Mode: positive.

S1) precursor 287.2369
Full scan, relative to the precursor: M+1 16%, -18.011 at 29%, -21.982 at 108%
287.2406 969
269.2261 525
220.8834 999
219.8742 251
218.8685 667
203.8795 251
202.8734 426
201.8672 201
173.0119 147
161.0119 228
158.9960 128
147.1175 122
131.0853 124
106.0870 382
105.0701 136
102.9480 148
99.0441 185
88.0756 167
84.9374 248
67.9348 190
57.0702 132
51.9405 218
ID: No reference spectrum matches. Formula: undetermined. Losses from the precursor: H2O to 269.2261. Low-mass fragments fit 147.1175 C11H15+, 131.0853 C10H11+, 105.0701 C8H9+, 57.0702 C4H9+. Observed at 16.3 min. CE 32.

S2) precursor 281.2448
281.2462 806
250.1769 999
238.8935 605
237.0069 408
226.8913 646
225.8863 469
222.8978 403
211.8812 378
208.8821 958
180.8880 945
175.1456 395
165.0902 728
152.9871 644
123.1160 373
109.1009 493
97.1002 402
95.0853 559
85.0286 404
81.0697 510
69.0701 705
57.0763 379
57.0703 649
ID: Ion formula probably C18H33O2+. The spectrum may be mixed. Observed at 16.3 min. CE 32.

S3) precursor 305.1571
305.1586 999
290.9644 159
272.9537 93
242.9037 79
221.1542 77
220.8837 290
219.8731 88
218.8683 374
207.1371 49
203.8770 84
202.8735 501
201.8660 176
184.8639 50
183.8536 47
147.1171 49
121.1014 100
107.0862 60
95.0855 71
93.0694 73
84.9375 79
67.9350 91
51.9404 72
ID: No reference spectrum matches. Formula: undetermined. Low-mass fragments fit 147.1171 C11H15+, 121.1014 C9H13+, 107.0862 C8H11+, 95.0855 C7H11+, 93.0694 C7H9+. The spectrum may be mixed. Observed at 16.3 min. CE 32.

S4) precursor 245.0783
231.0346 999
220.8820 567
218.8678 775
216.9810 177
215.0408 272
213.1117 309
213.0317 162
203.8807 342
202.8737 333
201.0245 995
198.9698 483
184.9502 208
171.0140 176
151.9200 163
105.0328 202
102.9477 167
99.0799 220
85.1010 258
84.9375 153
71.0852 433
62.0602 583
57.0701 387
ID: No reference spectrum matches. Formula: undetermined. Low-mass fragments fit 85.1010 C6H13+, 71.0852 C5H11+, 62.0602 C2H8NO+, 57.0701 C4H9+. The spectrum may be mixed. Observed at 16.4 min. CE 32.

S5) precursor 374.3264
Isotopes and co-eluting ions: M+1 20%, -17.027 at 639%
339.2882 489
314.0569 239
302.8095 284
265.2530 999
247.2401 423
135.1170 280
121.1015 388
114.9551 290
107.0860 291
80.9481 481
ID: Ion C21H44NO4+, likely [M+NH4]+ of C21H40O4; structure open. Observed at 16.4 min. CE 32.

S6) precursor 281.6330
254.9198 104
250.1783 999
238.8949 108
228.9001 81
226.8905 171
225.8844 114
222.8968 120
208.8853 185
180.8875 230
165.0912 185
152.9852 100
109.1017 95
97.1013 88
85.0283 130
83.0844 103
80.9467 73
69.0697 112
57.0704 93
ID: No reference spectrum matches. Formula: undetermined. Low-mass fragments fit 69.0697 C5H9+, 57.0704 C4H9+. The spectrum may be mixed. Observed at 16.4 min. CE 32.

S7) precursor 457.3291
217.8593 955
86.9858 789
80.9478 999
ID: Composition C27H46NaO4+; not identified further. This ion alone may not settle the call. The spectrum may be mixed. Observed at 16.4 min. CE 32.

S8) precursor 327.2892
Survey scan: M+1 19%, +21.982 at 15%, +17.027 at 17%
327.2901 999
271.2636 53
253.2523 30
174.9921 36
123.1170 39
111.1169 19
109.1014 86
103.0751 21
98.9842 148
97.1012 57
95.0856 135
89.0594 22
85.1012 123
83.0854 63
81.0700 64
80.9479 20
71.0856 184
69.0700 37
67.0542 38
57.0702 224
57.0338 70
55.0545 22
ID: A weak lead: MG 17:0, C20H40O4, [M+H-H2O]+. (p = 0.66). Observed at 16.4 min. CE 32.
Fragment ions: m/z 327.2901 precursor; m/z 271.2636 C17H35O2+ loss of C3H4O; m/z 253.2523 C17H33O+ loss of C3H6O2; m/z 123.1170 C9H15+; m/z 111.1169 C8H15+; m/z 109.1014 C8H13+; m/z 103.0751 C5H11O2+; m/z 97.1012 C7H13+; m/z 95.0856 C7H11+; m/z 85.1012 C6H13+; m/z 83.0854 C6H11+; m/z 81.0700 C6H9+; m/z 71.0856 C5H11+; m/z 69.0700 C5H9+; m/z 67.0542 C5H7+; m/z 57.0702 C4H9+; m/z 57.0338 C3H5O+; m/z 55.0545 C4H7+

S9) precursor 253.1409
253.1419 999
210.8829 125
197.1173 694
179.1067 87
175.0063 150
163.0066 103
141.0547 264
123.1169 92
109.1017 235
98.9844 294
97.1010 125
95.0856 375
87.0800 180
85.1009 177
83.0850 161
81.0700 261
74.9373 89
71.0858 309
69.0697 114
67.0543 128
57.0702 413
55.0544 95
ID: Ion formula probably C12H22NaO4+. This spectrum alone may not be enough to confirm it. (p = 0.74) The spectrum may be mixed. Observed at 16.4 min. CE 32.
Fragment ions: m/z 253.1419 precursor; m/z 197.1173 C11H17O3+ loss of CH5NaO; m/z 179.1067 C11H15O2+ loss of CH7NaO2; m/z 141.0547 C7H9O3+ loss of C5H13NaO; m/z 123.1169 C9H15+ loss of C3H7NaO4; m/z 109.1017 C8H13+ loss of C4H9NaO4; m/z 97.1010 C7H13+ loss of C5H9NaO4; m/z 95.0856 C7H11+ loss of C5H11NaO4; m/z 87.0800 C5H11O+ loss of C7H11NaO3; m/z 85.1009 C6H13+ loss of C6H9NaO4; m/z 83.0850 C6H11+ loss of C6H11NaO4; m/z 81.0700 C6H9+ loss of C6H13NaO4; m/z 71.0858 C5H11+ loss of C7H11NaO4; m/z 69.0697 C5H9+ loss of C7H13NaO4; m/z 67.0543 C5H7+ loss of C7H15NaO4; m/z 57.0702 C4H9+ loss of C8H13NaO4; m/z 55.0544 C4H7+ loss of C8H15NaO4

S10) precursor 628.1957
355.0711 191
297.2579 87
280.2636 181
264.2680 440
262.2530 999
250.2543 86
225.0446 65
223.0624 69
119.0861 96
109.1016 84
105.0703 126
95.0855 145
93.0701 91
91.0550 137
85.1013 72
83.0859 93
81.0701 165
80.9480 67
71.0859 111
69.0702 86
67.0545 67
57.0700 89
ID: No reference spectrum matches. Formula: undetermined. Low-mass fragments fit 119.0861 C9H11+, 109.1016 C8H13+, 105.0703 C8H9+, 95.0855 C7H11+, 93.0701 C7H9+, 85.1013 C6H13+, 83.0859 C6H11+, 81.0701 C6H9+, 71.0859 C5H11+, 69.0702 C5H9+, 67.0545 C5H7+, 57.0700 C4H9+. The spectrum may be mixed. Observed at 16.5 min. CE 32.

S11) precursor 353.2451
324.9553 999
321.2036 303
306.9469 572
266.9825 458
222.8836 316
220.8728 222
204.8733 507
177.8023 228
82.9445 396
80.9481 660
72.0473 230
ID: Composition C22H34NaO2+; not identified further. This ion alone may not settle the call. The spectrum may be mixed. Observed at 16.5 min. CE 32.

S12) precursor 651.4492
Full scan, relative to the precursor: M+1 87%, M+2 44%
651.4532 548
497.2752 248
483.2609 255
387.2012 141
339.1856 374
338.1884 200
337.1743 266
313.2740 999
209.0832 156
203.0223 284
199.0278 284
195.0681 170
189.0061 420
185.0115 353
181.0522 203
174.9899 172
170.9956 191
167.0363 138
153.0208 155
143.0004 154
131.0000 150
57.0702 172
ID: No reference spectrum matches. Formula: undetermined. Low-mass fragments fit 57.0702 C4H9+. Observed at 16.5 min. CE 32.

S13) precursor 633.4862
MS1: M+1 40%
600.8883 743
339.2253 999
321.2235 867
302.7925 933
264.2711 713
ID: Composition C37H70KO5+; not identified further. This ion alone may not settle the call. Observed at 16.5 min. CE 32.

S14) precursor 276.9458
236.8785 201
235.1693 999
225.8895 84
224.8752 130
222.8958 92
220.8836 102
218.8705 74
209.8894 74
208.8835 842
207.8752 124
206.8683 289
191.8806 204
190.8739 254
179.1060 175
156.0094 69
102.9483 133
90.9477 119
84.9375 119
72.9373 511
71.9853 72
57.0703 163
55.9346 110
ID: Reads as inorganic or metal-containing ion. (p = 0.80) The spectrum may be mixed. Observed at 16.5 min. CE 32.

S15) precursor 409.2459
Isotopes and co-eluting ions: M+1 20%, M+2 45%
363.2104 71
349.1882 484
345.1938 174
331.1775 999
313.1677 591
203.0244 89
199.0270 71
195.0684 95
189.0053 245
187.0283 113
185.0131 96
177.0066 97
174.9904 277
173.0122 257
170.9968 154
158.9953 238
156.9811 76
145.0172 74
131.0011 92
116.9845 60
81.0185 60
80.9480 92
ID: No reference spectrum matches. Ranked ion formulas (unconfirmed): C19H38ClN2O5+ 0.29. Observed at 16.6 min. CE 32.

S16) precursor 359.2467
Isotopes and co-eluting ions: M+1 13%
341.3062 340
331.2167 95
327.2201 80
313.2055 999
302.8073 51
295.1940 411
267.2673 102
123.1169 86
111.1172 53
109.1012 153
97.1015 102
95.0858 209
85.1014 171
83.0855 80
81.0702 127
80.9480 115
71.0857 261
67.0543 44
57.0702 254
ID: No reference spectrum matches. Formula: undetermined. Losses from the precursor: C2H6O to 313.2055. Low-mass fragments fit 123.1169 C9H15+, 111.1172 C8H15+, 109.1012 C8H13+, 97.1015 C7H13+, 95.0858 C7H11+, 85.1014 C6H13+, 83.0855 C6H11+, 81.0702 C6H9+, 71.0857 C5H11+, 57.0702 C4H9+. Observed at 16.6 min. CE 32.

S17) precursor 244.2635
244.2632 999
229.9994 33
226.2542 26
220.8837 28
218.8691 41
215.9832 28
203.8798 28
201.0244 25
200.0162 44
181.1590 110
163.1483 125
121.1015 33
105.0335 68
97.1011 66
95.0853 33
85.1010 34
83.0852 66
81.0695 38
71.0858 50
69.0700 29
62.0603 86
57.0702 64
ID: Ion C15H34NO+, likely [M+H]+ of C15H33NO; structure open. The spectrum may be mixed. Observed at 16.6 min. CE 32.

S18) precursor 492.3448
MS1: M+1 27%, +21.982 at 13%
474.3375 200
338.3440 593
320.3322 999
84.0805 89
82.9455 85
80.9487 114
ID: Likely the lipid LPE O-20:2 (C25H50NO6P, [M+H]+). A better scan would help confirm this. (p = 0.87). Observed at 16.6 min. CE 32.
Fragment ions: m/z 320.3322 C22H42N+ loss of C3H9O6P; m/z 84.0805 C5H10N+

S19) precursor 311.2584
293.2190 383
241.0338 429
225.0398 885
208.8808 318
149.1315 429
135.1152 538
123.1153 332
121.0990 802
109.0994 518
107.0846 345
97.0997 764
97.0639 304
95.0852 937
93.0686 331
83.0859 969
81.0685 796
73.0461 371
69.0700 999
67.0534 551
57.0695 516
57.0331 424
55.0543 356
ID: Ion formula probably C19H35O3+. This spectrum alone may not be enough to confirm it. The spectrum may be mixed. Observed at 16.6 min. CE 32.

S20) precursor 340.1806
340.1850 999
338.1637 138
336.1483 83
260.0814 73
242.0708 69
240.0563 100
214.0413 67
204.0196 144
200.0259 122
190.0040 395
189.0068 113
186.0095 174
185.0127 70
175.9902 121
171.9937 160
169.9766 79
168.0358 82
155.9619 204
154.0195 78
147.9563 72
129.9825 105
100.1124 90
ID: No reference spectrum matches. Formula: undetermined. Low-mass fragments fit 100.1124 C6H14N+. The spectrum may be mixed. Observed at 16.7 min. CE 32.

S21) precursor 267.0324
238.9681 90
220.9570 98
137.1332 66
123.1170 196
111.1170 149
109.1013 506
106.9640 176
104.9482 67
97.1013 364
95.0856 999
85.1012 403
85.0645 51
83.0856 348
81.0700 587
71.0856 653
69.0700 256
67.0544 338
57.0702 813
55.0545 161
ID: Reads as inorganic or metal-containing ion. A better scan would help confirm this. (p = 0.78) The spectrum may be mixed. Observed at 16.7 min. CE 32.

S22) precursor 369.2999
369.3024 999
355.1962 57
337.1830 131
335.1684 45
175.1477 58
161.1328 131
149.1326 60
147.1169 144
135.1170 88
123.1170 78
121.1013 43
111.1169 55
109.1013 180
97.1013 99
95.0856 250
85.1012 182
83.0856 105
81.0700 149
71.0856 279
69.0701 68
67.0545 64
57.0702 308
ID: Ion C22H41O4+, likely [M+H]+ of C22H40O4; structure open. (p = 0.77) The spectrum may be mixed. Observed at 16.7 min. CE 32.
Candidates for C22H40O4 [M+H]+, with the chance of each: [(3S)-2-oxooxolan-3-yl] octadecanoate, CCCCCCCCCCCCCCCCCC(=O)OC1CCOC1=O: 27%; other: 73%
Fragment ions: m/z 369.3024 precursor; m/z 175.1477 C13H19+ loss of C9H22O4; m/z 161.1328 C12H17+; m/z 149.1326 C11H17+; m/z 147.1169 C11H15+; m/z 135.1170 C10H15+; m/z 123.1170 C9H15+; m/z 121.1013 C9H13+; m/z 111.1169 C8H15+; m/z 109.1013 C8H13+; m/z 97.1013 C7H13+; m/z 95.0856 C7H11+; m/z 85.1012 C6H13+; m/z 83.0856 C6H11+; m/z 81.0700 C6H9+; m/z 71.0856 C5H11+; m/z 69.0701 C5H9+; m/z 67.0545 C5H7+; m/z 57.0702 C4H9+

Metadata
Acquired on: Thermo Q Exactive HF-X Orbitrap
Preparation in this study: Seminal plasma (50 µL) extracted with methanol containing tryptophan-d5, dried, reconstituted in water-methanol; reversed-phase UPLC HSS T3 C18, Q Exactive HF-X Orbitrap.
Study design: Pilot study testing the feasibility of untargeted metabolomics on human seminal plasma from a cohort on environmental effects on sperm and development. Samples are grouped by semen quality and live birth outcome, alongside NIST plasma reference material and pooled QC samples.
Run type: pooled QC
Sample metadata: chromatography: Reversed phase; Acquity UPLC HSS T3 C18 (100 x 2.1mm, 1.8um); material: Seminal plasma
Dataset: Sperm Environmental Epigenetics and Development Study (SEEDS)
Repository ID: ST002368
